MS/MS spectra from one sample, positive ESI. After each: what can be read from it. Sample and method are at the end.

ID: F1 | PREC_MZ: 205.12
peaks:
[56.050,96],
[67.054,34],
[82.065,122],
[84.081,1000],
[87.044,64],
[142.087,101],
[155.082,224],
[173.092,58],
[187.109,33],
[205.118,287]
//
Small ions: 173.092 C7H13N2O3+, 142.087 C7H12NO2+, 87.044 C4H7O2+, 84.081 C5H10N+, 82.065 C5H8N+, 56.050 C3H6N+. Eluted at 11.0 min.

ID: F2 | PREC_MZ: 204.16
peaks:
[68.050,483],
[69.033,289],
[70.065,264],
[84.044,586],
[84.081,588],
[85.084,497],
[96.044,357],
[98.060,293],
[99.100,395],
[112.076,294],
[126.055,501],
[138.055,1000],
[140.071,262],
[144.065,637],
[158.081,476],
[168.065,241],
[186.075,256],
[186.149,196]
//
Small ions: 84.081 C5H10N+, 70.065 C4H8N+. Eluted at 11.2 min.

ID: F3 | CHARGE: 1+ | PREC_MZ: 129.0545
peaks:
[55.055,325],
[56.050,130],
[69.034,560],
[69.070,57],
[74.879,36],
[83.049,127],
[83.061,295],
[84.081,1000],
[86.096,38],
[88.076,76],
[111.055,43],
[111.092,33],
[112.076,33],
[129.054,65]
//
Small ions: 83.061 C4H7N2+, 83.049 C5H7O+, 69.070 C5H9+, 69.034 C4H5O+, 56.050 C3H6N+. Eluted at 11.2 min.

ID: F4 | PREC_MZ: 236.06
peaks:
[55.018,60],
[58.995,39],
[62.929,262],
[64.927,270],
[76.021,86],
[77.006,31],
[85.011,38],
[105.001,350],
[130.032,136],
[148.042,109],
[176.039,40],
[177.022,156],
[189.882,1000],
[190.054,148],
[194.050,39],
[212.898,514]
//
Small ions: 55.018 C3H3O+. Eluted at 11.2 min.

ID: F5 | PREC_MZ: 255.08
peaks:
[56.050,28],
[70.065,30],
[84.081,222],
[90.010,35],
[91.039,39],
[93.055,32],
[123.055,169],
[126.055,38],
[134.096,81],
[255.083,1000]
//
Small ions: 134.096 C9H12N+, 126.055 C6H8NO2+, 91.039 C3H7O3+, 84.081 C5H10N+, 70.065 C4H8N+, 56.050 C3H6N+. Eluted at 11.3 min.

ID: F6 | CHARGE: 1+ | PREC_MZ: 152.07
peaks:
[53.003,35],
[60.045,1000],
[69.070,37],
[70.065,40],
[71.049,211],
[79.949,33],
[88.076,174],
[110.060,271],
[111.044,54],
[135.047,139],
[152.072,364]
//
Small ions: 111.044 C6H7O2+, 110.060 C6H8NO+, 88.076 C4H10NO+, 71.049 C4H7O+, 60.045 C2H6NO+. Eluted at 11.4 min.

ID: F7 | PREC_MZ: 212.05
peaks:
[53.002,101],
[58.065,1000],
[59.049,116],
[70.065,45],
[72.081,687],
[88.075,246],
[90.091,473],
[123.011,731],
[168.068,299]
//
Small ions: 59.049 C3H7O+, 58.065 C3H8N+. Eluted at 11.8 min.

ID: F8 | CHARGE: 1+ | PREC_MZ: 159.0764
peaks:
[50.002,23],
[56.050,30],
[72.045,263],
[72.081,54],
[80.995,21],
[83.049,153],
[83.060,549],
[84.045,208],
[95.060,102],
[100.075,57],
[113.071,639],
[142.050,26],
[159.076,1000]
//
Small ions: 100.075 C5H10NO+, 95.060 C5H7N2+, 84.045 C4H6NO+, 83.060 C4H7N2+, 83.049 C5H7O+, 72.081 C4H10N+, 72.045 C3H6NO+. Eluted at 12.0 min.

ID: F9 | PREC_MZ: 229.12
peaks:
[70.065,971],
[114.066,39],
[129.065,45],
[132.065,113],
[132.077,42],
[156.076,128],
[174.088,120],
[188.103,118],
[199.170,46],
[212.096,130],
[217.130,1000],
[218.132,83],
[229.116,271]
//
Small ions: 70.065 C4H8N+. Eluted at 12.0 min.

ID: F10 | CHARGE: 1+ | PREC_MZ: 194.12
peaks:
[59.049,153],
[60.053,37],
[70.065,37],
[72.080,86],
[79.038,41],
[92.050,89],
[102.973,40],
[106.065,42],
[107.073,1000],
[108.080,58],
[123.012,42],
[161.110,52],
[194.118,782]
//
Small ions: 72.080 C4H10N+, 59.049 C3H7O+. Eluted at 14.5 min.

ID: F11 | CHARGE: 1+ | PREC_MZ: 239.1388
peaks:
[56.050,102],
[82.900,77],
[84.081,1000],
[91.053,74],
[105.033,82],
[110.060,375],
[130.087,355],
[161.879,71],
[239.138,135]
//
Small ions: 130.087 C6H12NO2+, 110.060 C6H8NO+, 84.081 C5H10N+, 56.050 C3H6N+. Eluted at 16.5 min.

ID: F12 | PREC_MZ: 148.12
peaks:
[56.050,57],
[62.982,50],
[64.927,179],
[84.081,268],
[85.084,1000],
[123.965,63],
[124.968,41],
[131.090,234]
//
Unassigned. Eluted at 17.6 min.

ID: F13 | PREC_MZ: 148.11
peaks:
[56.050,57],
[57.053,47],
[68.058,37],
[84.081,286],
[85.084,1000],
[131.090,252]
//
Small ions: 84.081 C5H10N+, 56.050 C3H6N+. Eluted at 17.7 min.

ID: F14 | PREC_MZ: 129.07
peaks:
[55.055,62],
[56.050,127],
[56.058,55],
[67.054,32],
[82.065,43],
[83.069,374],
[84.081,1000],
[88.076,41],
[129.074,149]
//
Unassigned. Eluted at 17.8 min.

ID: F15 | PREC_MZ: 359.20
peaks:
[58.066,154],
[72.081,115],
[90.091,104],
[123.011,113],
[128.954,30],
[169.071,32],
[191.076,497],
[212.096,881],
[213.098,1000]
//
Small ions: 90.091 C4H12NO+, 72.081 C4H10N+, 58.066 C3H8N+. Eluted at 17.9 min.

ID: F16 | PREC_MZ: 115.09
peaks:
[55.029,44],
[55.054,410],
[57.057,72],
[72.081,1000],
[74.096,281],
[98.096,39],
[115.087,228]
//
Unassigned. Eluted at 18.0 min.

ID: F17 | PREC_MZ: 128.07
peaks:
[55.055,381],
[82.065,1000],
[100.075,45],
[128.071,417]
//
Small ions: 82.065 C5H8N+. Eluted at 18.1 min.

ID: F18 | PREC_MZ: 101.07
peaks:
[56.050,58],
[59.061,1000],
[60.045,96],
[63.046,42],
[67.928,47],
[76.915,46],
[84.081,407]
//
Small ions: 60.045 C2H6NO+, 59.061 C2H7N2+, 56.050 C3H6N+. Eluted at 18.1 min.

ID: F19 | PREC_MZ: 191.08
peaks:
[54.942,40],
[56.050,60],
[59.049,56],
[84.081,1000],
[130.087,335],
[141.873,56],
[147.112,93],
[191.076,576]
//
Small ions: 84.081 C5H10N+, 59.049 C3H7O+, 56.050 C3H6N+. Eluted at 18.2 min.

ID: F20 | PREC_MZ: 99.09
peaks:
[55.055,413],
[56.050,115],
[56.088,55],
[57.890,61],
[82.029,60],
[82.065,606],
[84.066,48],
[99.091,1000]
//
Small ions: 82.065 C5H8N+, 56.050 C3H6N+. Eluted at 18.2 min.

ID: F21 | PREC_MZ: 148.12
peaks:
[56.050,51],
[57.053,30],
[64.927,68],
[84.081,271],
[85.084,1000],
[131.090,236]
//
Not annotated. Eluted at 18.3 min.

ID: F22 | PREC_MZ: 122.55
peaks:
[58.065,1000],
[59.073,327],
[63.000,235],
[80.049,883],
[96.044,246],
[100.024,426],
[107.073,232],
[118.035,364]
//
Unassigned. Eluted at 19.2 min.

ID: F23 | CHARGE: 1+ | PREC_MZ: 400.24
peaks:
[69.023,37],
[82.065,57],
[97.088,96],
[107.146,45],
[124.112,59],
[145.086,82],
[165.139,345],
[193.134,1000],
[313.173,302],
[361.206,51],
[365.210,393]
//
Small ions: 165.139 C10H17N2+, 145.086 C7H13O3+, 124.112 C8H14N+. Eluted at 23.1 min.

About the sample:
Organism: Homo sapiens
Mass spectrometer: Q Exactive
Sample: extract: chloroform/methanol/water (1:3:1); smoking: Smoker; clinical group: resistant hypertension patients; material: urine; method: pHILIC, Q Exactive, positive mode MS/MS
Study: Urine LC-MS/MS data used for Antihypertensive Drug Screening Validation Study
